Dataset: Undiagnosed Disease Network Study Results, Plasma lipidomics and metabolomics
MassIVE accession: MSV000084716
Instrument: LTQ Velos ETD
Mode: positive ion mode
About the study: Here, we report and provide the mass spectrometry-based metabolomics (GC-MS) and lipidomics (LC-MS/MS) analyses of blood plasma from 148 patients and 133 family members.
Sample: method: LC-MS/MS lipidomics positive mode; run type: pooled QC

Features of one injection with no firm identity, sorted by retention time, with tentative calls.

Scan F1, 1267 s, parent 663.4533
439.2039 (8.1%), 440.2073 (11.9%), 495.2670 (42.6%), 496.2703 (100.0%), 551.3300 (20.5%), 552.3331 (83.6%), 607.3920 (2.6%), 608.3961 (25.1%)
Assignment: Assigned ions: 551.3300 C34H48O4P+, 495.2670 C30H40O4P+, 439.2039 C26H32O4P+. Likely Tris(2,4-di-tert-butylphenyl)phosphate, CC(C)(C)c1ccc(OP(=O)(Oc2ccc(C(C)(C)C)cc2C(C)(C)C)Oc2ccc(C(C)(C)C)cc2C(C)(C)C)c(C(C)(C)C)c1 (C42H63O4P, [M+H]+).

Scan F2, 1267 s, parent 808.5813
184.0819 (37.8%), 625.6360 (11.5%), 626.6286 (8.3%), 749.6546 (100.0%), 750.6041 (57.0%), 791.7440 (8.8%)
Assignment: Best ion formula, uncertain: C44H84NNaO8P+. This scan alone may not settle the call.

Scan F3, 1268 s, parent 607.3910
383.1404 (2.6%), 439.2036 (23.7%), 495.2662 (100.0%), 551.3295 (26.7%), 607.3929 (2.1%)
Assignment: Losses from the precursor: C4H8 to 551.3295. C38H56O4P+; most likely C38H55O4P as [M+H]+. No structure assigned. Confidence 0.88.
Candidates for C38H55O4P [M+H]+, with the chance of each: CC(C)(C)c1ccc(OP(=O)(Oc2ccc(C(C)(C)C)cc2C(C)(C)C)Oc2ccc(C(C)(C)C)cc2C(C)(C)C)cc1 (in silico): 0.16; (2-tert-butylphenyl) bis(2,4-ditert-butylphenyl) phosphate, CC(C)(C)c1ccc(OP(=O)(Oc2ccccc2C(C)(C)C)Oc2ccc(C(C)(C)C)cc2C(C)(C)C)c(C(C)(C)C)c1: 0.04; something else: 0.80

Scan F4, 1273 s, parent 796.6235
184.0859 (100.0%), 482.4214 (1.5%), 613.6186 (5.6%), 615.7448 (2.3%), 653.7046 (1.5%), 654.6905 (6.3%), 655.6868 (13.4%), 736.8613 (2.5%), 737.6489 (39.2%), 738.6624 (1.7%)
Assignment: Tentatively the lipid PC 38:2 (C46H88NO8P, [M+H-H2O]+). Confidence 0.51.

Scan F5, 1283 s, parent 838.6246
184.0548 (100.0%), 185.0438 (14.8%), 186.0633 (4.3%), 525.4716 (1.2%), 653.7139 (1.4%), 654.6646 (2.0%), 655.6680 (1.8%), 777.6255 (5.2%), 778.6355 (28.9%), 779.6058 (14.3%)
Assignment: Best ion formula, uncertain: C48H87NO8P+. What was isolated is the M+2 isotope of that ion.

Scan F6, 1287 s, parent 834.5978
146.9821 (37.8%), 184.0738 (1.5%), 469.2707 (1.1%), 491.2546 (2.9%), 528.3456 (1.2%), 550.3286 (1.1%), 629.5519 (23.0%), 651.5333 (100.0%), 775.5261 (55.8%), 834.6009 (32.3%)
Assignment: Losses from the precursor: C3H9N to 775.5261. Best ion formula, uncertain: C46H86NNaO8P+. Class: Glycerophospholipids. Confidence 0.59.

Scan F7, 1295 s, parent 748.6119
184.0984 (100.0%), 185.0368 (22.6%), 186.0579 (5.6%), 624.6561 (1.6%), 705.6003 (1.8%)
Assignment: Best ion formula, uncertain: C42H85NO7P+. What was isolated is the M+2 isotope of that ion.

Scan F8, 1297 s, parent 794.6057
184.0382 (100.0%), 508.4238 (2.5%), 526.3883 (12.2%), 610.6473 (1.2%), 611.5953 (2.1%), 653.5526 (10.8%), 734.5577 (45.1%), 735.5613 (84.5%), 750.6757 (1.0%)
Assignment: Best ion formula, uncertain: C46H85NO7P+. This scan alone may not settle the call.

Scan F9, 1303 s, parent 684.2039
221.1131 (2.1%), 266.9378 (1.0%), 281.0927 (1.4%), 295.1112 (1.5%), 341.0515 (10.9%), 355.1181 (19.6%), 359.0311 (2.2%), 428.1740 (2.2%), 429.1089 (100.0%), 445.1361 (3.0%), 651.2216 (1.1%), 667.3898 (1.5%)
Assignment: Likely siloxane background ion. This scan alone may not settle the call. Confidence 0.93.

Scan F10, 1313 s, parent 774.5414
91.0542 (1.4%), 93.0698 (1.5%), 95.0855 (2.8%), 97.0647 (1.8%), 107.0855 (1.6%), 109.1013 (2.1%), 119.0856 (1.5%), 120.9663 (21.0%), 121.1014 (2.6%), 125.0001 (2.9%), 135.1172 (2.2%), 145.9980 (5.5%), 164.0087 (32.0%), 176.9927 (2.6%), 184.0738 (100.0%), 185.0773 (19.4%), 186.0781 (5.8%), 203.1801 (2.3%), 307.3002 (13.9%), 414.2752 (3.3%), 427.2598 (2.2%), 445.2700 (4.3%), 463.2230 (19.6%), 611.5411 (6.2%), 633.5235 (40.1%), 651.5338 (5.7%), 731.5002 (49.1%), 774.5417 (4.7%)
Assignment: Losses from the precursor: C2H8NO4P to 633.5235. Best ion formula, uncertain: C43H78NNaO7P+. Class: Glycerophospholipids. This scan alone may not settle the call. Confidence 0.76.

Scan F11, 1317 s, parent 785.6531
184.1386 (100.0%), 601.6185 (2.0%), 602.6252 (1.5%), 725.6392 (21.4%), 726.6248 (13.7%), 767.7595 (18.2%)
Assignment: Probably SM 40:2;O2, C45H89N2O6P, as [M+H]+. Confidence 0.72.

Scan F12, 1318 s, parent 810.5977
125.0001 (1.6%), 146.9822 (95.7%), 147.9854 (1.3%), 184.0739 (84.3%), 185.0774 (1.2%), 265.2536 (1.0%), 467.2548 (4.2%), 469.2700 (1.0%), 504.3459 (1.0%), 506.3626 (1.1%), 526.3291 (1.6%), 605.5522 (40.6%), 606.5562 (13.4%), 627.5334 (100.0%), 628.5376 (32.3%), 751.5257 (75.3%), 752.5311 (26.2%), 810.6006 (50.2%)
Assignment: Losses from the precursor: C3H9N to 751.5257. Composition C44H86NNaO8P+; not identified further. This scan alone may not settle the call. Confidence 0.92.

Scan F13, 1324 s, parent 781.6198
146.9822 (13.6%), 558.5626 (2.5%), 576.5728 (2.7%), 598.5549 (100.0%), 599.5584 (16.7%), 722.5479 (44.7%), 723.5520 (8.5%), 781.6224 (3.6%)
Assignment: Losses from the precursor: C3H9N to 722.5479. Main product ions: 722.5479 C40H78NNaO6P+, 146.9822 C2H5NaO4P+. C43H87N2NaO6P+; most likely C43H87N2O6P as [M+Na]+. No structure assigned. Confidence 0.90.

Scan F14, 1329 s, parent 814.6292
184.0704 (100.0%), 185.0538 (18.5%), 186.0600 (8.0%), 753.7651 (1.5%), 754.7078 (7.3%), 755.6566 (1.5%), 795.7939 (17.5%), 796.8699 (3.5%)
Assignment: Best ion formula, uncertain: C46H89NO8P+. This scan alone may not settle the call.

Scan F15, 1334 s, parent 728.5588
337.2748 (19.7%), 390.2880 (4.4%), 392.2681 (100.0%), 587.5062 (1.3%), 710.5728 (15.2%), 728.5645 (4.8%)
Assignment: Best ion formula, uncertain: C41H79NO7P+. Class: Glycerophospholipids. Confidence 0.78.

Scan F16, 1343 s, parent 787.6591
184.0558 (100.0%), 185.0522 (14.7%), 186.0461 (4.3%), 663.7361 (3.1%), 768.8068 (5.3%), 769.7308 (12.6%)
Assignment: Best ion formula, uncertain: C45H90N2O6P+. What was isolated is the M+2 isotope of that ion.

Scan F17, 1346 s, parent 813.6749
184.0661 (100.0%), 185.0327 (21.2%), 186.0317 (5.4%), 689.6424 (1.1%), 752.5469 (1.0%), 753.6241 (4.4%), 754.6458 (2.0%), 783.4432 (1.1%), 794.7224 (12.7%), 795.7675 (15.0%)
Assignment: Best ion formula, uncertain: C47H92N2O6P+. What was isolated is the M+2 isotope of that ion.

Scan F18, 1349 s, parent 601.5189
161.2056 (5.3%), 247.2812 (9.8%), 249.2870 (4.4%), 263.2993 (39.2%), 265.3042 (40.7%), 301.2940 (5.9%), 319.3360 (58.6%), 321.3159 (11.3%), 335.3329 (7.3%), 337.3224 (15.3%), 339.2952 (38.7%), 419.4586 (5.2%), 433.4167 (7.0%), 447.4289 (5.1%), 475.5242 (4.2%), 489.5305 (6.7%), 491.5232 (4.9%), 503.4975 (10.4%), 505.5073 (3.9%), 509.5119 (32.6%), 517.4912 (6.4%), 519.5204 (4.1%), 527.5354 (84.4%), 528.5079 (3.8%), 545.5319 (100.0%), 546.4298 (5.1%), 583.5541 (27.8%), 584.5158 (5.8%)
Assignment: Best ion formula, uncertain: C39H69O4+.

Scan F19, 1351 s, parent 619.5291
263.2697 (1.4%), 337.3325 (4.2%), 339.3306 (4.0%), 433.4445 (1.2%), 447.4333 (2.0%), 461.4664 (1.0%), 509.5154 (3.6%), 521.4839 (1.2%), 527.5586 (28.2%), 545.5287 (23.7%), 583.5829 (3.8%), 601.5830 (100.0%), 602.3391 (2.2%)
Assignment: Likely inorganic or metal-containing ion. Confidence 0.80.
